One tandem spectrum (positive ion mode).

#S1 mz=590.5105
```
(55.0546 2%) C4H7+;
(57.0701 3%) C4H9+;
(67.0543 5%) C5H7+;
(79.0545 2%) C6H7+;
(81.0701 4%) C6H9+;
(82.0650 8%) C5H8N+;
(86.0963 12%) C5H12N+;
(95.0855 5%) C7H11+;
(125.0001 4%);
(163.0154 4%);
(262.2541 4%);
(280.3001 4%) C19H38N+;
(292.2995 41%) C20H38N+;
(590.5134 100%) C35H69NNaO4+ (precursor)
```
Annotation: Likely the lipid Cer 35:1;O3 (C35H69NO4, [M+Na]+). Another ion of the same compound would help confirm this. tR 4.1 min.

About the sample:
Species: Mus musculus
Instrument: Q Exactive
Preparation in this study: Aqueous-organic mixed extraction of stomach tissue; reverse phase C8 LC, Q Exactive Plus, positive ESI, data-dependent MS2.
Stomach position: right
Health: Chagas disease (infected)
Material: stomach tissue
Time: 89 days
Method: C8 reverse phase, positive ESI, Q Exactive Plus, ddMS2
Project: Mice GIMap Stomach Positive
Repository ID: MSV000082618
